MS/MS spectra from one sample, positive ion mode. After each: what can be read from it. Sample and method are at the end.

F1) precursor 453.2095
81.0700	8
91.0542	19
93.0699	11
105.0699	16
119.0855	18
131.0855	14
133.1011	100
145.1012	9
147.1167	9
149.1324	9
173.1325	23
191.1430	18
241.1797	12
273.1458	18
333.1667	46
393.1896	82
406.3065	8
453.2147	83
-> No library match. Tentative formulas, best first: C21H34NaO9+ (score 0.27, explains 93%). Neutral losses: C2H4O2 to 393.1896, C6H12O6 to 273.1458. Low-mass fragments fit 173.1325 C13H17+, 149.1324 C11H17+, 147.1167 C11H15+, 145.1012 C11H13+, 131.0855 C10H11+, 119.0855 C9H11+, 105.0699 C8H9+, 93.0699 C7H9+, 91.0542 C7H7+, 81.0700 C6H9+. RT = 5.0 min

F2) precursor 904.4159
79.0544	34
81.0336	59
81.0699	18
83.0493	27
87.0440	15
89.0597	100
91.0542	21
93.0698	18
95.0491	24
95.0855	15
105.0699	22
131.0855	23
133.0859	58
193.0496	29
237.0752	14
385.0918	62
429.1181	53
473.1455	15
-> Best ion formula, uncertain: C42H66NO20+. Confidence 0.68. RT = 4.8 min.
Fragment ions: 473.1455 C24H25O10+; 429.1181 C22H21O9+; 385.0918 C20H17O8+; 237.0752 C12H13O5+; 193.0496 C10H9O4+; 131.0855 C10H11+; 105.0699 C8H9+; 95.0855 C7H11+; 95.0491 C6H7O+; 93.0698 C7H9+; 91.0542 C7H7+; 89.0597 C4H9O2+; 87.0440 C4H7O2+; 83.0493 C5H7O+; 81.0699 C6H9+; 81.0336 C5H5O+; 79.0544 C6H7+

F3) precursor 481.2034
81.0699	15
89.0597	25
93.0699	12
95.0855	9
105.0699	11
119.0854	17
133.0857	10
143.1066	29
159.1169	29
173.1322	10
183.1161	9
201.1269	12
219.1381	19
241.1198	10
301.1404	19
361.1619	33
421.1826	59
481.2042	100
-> Ion C22H34NaO10+, likely [M+Na]+ of C22H34O10; structure open. Confidence 0.82. RT = 4.8 min.
Fragment ions: 481.2042 precursor; 421.1826 C20H30NaO8+ (loss of C2H4O2); 361.1619 C18H26NaO6+ (loss of C4H8O4); 301.1404 C16H22NaO4+ (loss of C6H12O6); 241.1198 C14H18NaO2+; 219.1381 C14H19O2+; 201.1269 C14H17O+; 183.1161 C14H15+; 173.1322 C13H17+; 159.1169 C12H15+; 143.1066 C8H15O2+; 119.0854 C9H11+; 105.0699 C8H9+; 95.0855 C7H11+; 93.0699 C7H9+; 89.0597 C4H9O2+; 81.0699 C6H9+

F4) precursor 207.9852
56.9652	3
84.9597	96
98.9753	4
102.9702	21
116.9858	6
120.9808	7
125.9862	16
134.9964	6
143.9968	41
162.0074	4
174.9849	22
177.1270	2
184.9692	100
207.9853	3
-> Likely inorganic or metal-containing ion. Confidence 0.80. RT = 4.8 min

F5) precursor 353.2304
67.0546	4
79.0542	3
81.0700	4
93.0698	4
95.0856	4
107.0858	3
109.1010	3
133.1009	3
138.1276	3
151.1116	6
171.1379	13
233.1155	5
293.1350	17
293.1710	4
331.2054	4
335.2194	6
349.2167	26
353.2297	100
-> Ion C18H34NaO5+, likely [M+Na]+ of C18H34O5; structure open. Confidence 0.71. RT = 4.8 min.
Fragment ions: 353.2297 precursor; 335.2194 C18H32NaO4+ (loss of H2O); 293.1710 C15H26NaO4+ (loss of C3H8O); 171.1379 C10H19O2+ (loss of C8H15NaO3); 151.1116 C10H15O+; 109.1010 C8H13+; 107.0858 C8H11+; 95.0856 C7H11+; 93.0698 C7H9+; 81.0700 C6H9+; 79.0542 C6H7+; 67.0546 C5H7+

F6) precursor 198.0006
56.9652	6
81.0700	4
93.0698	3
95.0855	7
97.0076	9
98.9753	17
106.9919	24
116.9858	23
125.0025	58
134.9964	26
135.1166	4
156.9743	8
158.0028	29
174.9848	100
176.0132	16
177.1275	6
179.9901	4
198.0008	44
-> Likely calcium adduct ion: CaC5H8N3OS+. Confidence 0.56. RT = 4.9 min

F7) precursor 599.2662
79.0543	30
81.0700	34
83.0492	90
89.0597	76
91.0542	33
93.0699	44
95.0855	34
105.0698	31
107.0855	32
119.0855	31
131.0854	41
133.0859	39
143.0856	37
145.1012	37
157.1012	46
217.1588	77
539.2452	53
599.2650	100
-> Best ion formula, uncertain: C27H44NaO13+. Another ion of the same compound would help confirm this. Confidence 0.69. RT = 4.9 min.
Fragment ions: 599.2650 precursor; 539.2452 C25H40NaO11+ (loss of C2H4O2); 217.1588 C15H21O+; 157.1012 C12H13+; 145.1012 C11H13+; 143.0856 C11H11+; 131.0854 C10H11+; 119.0855 C9H11+; 107.0855 C8H11+; 105.0698 C8H9+; 95.0855 C7H11+; 93.0699 C7H9+; 91.0542 C7H7+; 89.0597 C4H9O2+; 83.0492 C5H7O+; 81.0700 C6H9+; 79.0543 C6H7+

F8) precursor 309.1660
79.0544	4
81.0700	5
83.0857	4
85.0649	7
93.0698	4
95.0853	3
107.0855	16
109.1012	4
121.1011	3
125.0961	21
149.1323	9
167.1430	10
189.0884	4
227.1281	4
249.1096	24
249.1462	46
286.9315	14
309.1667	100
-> Best ion formula, uncertain: C15H26NaO5+. A better scan would help confirm this. Confidence 0.64. RT = 4.9 min.
Fragment ions: 309.1667 precursor; 249.1462 C13H22NaO3+ (loss of C2H4O2); 249.1096 C12H18NaO4+ (loss of C3H8O); 227.1281 C12H19O4+ (loss of C3H7NaO); 189.0884 C10H14NaO2+ (loss of C5H12O3); 167.1430 C11H19O+ (loss of C4H7NaO4); 149.1323 C11H17+ (loss of C4H9NaO5); 125.0961 C8H13O+ (loss of C7H13NaO4); 121.1011 C9H13+ (loss of C6H13NaO5); 109.1012 C8H13+; 107.0855 C8H11+; 95.0853 C7H11+; 93.0698 C7H9+; 85.0649 C5H9O+; 83.0857 C6H11+; 81.0700 C6H9+; 79.0544 C6H7+

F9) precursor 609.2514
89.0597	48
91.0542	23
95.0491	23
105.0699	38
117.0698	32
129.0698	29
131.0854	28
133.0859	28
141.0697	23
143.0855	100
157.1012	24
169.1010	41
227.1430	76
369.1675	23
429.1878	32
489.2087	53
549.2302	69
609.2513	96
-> Ion C28H42NaO13+, likely [M+Na]+ of C28H42O13; structure open. Confidence 0.84. RT = 5.0 min.
Fragment ions: 609.2513 precursor; 549.2302 C26H38NaO11+ (loss of C2H4O2); 489.2087 C24H34NaO9+ (loss of C4H8O4); 429.1878 C22H30NaO7+ (loss of C6H12O6); 369.1675 C20H26NaO5+; 227.1430 C16H19O+; 169.1010 C13H13+; 157.1012 C12H13+; 143.0855 C11H11+; 141.0697 C11H9+; 131.0854 C10H11+; 129.0698 C10H9+; 117.0698 C9H9+; 105.0699 C8H9+; 95.0491 C6H7O+; 91.0542 C7H7+; 89.0597 C4H9O2+

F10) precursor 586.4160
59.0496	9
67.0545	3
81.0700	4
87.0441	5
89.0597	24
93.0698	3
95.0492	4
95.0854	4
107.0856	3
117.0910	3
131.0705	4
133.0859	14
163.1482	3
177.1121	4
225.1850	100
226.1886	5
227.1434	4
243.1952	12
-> Ion C28H60NO11+, likely [M+NH4]+ of C28H56O11; structure open. Likely class: Fatty Acyls. A better scan would help confirm this. Confidence 0.92. RT = 5.0 min.
Fragment ions: 243.1952 C14H27O3+; 227.1434 C16H19O+; 225.1850 C14H25O2+; 95.0492 C6H7O+; 89.0597 C4H9O2+; 87.0441 C4H7O2+; 81.0700 C6H9+; 59.0496 C3H7O+

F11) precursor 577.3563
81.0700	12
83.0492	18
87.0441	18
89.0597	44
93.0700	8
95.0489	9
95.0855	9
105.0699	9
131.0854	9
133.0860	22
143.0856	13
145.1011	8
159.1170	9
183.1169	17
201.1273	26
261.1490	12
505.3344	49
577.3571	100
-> Best ion formula, uncertain: C27H54NaO11+. Confidence 0.68. RT = 4.9 min.
Fragment ions: 577.3571 precursor; 261.1490 C16H21O3+; 201.1273 C14H17O+; 183.1169 C14H15+; 159.1170 C12H15+; 145.1011 C11H13+; 143.0856 C11H11+; 131.0854 C10H11+; 105.0699 C8H9+; 95.0855 C7H11+; 95.0489 C6H7O+; 93.0700 C7H9+; 89.0597 C4H9O2+; 87.0441 C4H7O2+; 83.0492 C5H7O+; 81.0700 C6H9+
Ranked candidates for C27H54O11 [M+Na]+: CCCCCCCCOCCOCCOCCOCCOCCOCCOCCOCCOCCC(=O)O (0.43); something else (0.57)

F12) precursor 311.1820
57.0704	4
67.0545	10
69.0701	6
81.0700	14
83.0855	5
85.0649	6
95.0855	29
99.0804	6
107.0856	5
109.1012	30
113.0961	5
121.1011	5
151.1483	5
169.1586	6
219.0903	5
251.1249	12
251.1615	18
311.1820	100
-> Ion C15H28NaO5+, likely [M+Na]+ of C15H28O5; structure open. A better scan would help confirm this. Confidence 0.76. RT = 4.8 min.
Fragment ions: 311.1820 precursor; 251.1615 C13H24NaO3+ (loss of C2H4O2); 251.1249 C12H20NaO4+ (loss of C3H8O); 169.1586 C11H21O+ (loss of C4H7NaO4); 151.1483 C11H19+ (loss of C4H9NaO5); 121.1011 C9H13+ (loss of C6H15NaO5); 113.0961 C7H13O+ (loss of C8H15NaO4); 109.1012 C8H13+; 107.0856 C8H11+; 99.0804 C6H11O+; 95.0855 C7H11+; 85.0649 C5H9O+; 83.0855 C6H11+; 81.0700 C6H9+; 69.0701 C5H9+; 67.0545 C5H7+; 57.0704 C4H9+

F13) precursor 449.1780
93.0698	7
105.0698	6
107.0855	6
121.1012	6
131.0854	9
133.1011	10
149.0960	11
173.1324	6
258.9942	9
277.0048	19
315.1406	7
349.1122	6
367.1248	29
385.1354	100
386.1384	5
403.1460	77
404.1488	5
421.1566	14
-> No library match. Formula: undetermined. Low-mass fragments fit 173.1324 C13H17+, 131.0854 C10H11+, 121.1012 C9H13+, 107.0855 C8H11+, 105.0698 C8H9+, 93.0698 C7H9+. RT = 4.9 min

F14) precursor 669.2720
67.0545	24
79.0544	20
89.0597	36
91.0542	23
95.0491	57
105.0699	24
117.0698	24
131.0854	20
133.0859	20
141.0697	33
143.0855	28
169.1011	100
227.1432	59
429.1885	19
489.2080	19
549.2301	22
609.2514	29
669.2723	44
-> Ion C30H46NaO15+, likely [M+Na]+ of C30H46O15; structure open. Another ion of the same compound would help confirm this. Confidence 0.80. RT = 5.0 min.
Fragment ions: 669.2723 precursor; 609.2514 C28H42NaO13+ (loss of C2H4O2); 489.2080 C24H34NaO9+ (loss of C6H12O6); 429.1885 C22H30NaO7+; 227.1432 C16H19O+; 169.1011 C13H13+; 143.0855 C11H11+; 141.0697 C11H9+; 131.0854 C10H11+; 117.0698 C9H9+; 105.0699 C8H9+; 95.0491 C6H7O+; 91.0542 C7H7+; 89.0597 C4H9O2+; 79.0544 C6H7+; 67.0545 C5H7+

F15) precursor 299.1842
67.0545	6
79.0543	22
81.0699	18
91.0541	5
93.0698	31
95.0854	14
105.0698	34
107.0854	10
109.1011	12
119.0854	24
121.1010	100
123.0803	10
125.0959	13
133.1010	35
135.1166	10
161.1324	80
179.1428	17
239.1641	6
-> Ion C16H27O5+, likely [M+H]+ of C16H26O5; structure open. Confidence 0.75. RT = 4.9 min.
Fragment ions: 239.1641 C14H23O3+ (loss of C2H4O2); 179.1428 C12H19O+ (loss of C4H8O4); 161.1324 C12H17+ (loss of C4H10O5); 135.1166 C10H15+ (loss of C6H12O5); 125.0959 C8H13O+ (loss of C8H14O4); 123.0803 C8H11O+ (loss of C8H16O4); 121.1010 C9H13+ (loss of C7H14O5); 119.0854 C9H11+ (loss of C7H16O5); 109.1011 C8H13+ (loss of C8H14O5); 107.0854 C8H11+ (loss of C8H16O5); 105.0698 C8H9+ (loss of C8H18O5); 95.0854 C7H11+; 93.0698 C7H9+; 91.0541 C7H7+; 81.0699 C6H9+; 79.0543 C6H7+; 67.0545 C5H7+

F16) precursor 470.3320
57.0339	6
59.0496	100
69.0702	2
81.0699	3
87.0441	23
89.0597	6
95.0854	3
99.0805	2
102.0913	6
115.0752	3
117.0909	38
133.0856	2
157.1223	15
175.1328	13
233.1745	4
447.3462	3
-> Best ion formula, uncertain: C22H48NO9+. Confidence 0.72. RT = 4.9 min.
Fragment ions: 175.1328 C9H19O3+; 157.1223 C9H17O2+; 117.0909 C6H13O2+; 89.0597 C4H9O2+; 87.0441 C4H7O2+; 59.0496 C3H7O+; 57.0339 C3H5O+

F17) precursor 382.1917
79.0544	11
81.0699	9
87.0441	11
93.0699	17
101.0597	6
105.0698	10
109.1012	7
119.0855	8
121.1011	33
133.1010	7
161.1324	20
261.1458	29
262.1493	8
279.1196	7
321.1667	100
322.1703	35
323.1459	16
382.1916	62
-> Ion C18H30NaO7+, likely [M+Na]+ of C18H30O7; structure open. The selected precursor is its M+1 isotope peak. Confidence 0.86. RT = 4.8 min

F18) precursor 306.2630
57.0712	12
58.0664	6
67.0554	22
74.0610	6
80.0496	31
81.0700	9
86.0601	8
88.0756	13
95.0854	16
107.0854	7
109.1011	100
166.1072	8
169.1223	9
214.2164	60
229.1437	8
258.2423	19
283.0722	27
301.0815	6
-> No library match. Tentative formulas, best first: C16H36NO4+ (score 0.18, explains 63%). Low-mass fragments fit 95.0854 C7H11+, 88.0756 C4H10NO+, 86.0601 C4H8NO+, 81.0700 C6H9+, 80.0496 C5H6N+. RT = 4.9 min

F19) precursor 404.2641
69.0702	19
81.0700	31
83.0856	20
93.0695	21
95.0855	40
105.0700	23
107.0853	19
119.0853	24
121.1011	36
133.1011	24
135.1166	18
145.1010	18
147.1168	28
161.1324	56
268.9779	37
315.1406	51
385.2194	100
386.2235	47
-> Best ion formula, uncertain: C20H38NO7+. Confidence 0.56. RT = 4.9 min.
Fragment ions: 161.1324 C12H17+; 147.1168 C11H15+; 145.1010 C11H13+; 135.1166 C10H15+; 121.1011 C9H13+; 119.0853 C9H11+; 107.0853 C8H11+; 105.0700 C8H9+; 95.0855 C7H11+; 93.0695 C7H9+; 83.0856 C6H11+; 81.0700 C6H9+; 69.0702 C5H9+

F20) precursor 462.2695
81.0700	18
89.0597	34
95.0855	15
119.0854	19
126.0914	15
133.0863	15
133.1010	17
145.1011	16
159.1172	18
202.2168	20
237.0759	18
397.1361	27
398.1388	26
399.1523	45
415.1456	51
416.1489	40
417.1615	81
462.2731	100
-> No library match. Formula: undetermined. Low-mass fragments fit 159.1172 C12H15+, 145.1011 C11H13+, 126.0914 C7H12NO+, 119.0854 C9H11+, 95.0855 C7H11+, 89.0597 C4H9O2+, 81.0700 C6H9+. RT = 4.8 min

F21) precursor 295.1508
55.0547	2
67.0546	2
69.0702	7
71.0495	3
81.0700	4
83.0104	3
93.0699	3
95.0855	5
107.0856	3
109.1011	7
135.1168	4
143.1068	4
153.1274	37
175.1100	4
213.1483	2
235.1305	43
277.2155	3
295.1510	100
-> Ion C14H24NaO5+, likely [M+Na]+ of C14H24O5; structure open. Confidence 0.77. RT = 4.8 min.
Fragment ions: 295.1510 precursor; 235.1305 C12H20NaO3+ (loss of C2H4O2); 213.1483 C12H21O3+ (loss of C2H3NaO2); 175.1100 C10H16NaO+ (loss of C4H8O4); 153.1274 C10H17O+ (loss of C4H7NaO4); 143.1068 C8H15O2+ (loss of C6H9NaO3); 135.1168 C10H15+ (loss of C4H9NaO5); 109.1011 C8H13+ (loss of C6H11NaO5); 107.0856 C8H11+ (loss of C6H13NaO5); 95.0855 C7H11+; 93.0699 C7H9+; 83.0104 C2H4NaO2+; 81.0700 C6H9+; 71.0495 C4H7O+; 69.0702 C5H9+; 67.0546 C5H7+; 55.0547 C4H7+

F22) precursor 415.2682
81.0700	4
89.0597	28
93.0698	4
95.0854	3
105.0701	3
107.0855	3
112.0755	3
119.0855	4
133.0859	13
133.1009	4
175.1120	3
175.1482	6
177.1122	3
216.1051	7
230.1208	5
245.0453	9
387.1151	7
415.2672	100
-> Best ion formula, uncertain: C22H39O7+. Another ion of the same compound would help confirm this. Confidence 0.57. RT = 4.8 min.
Fragment ions: 415.2672 precursor; 177.1122 C8H17O4+; 175.1482 C13H19+; 175.1120 C12H15O+; 119.0855 C9H11+; 107.0855 C8H11+; 105.0701 C8H9+; 95.0854 C7H11+; 93.0698 C7H9+; 89.0597 C4H9O2+; 81.0700 C6H9+

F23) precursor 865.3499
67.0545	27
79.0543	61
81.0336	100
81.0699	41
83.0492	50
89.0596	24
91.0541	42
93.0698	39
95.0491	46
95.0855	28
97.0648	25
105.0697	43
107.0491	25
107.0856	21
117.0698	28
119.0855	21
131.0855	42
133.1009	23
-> Best ion formula, uncertain: C40H58NaO19+. Another ion of the same compound would help confirm this. Confidence 0.71. RT = 4.8 min.
Fragment ions: 131.0855 C10H11+; 119.0855 C9H11+; 117.0698 C9H9+; 107.0856 C8H11+; 107.0491 C7H7O+; 105.0697 C8H9+; 97.0648 C6H9O+; 95.0855 C7H11+; 95.0491 C6H7O+; 93.0698 C7H9+; 91.0541 C7H7+; 89.0596 C4H9O2+; 83.0492 C5H7O+; 81.0699 C6H9+; 81.0336 C5H5O+; 79.0543 C6H7+; 67.0545 C5H7+

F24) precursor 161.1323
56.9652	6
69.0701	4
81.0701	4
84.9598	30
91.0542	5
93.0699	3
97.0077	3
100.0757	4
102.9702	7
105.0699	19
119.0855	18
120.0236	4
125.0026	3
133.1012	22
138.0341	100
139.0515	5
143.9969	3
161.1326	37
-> Best ion formula, uncertain: C12H17+. Much of the strong signal is not assigned to this ion. RT = 4.9 min

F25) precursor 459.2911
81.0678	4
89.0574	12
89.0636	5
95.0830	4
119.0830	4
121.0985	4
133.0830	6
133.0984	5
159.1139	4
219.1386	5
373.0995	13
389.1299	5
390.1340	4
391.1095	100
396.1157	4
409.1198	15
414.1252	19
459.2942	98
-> Best ion formula, uncertain: C22H44NaO8+. The call may need more than this one scan. Much of the strong signal is not assigned to this ion. RT = 4.9 min

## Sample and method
Sample origin: Homo sapiens
Mass spectrometer: Q Exactive
Study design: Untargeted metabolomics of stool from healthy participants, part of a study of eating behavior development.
Material: stool
Method: C18 RP-UHPLC, Q Exactive, positive mode
Clinical group: healthy
Extract: ethanol-water (9:1)
Data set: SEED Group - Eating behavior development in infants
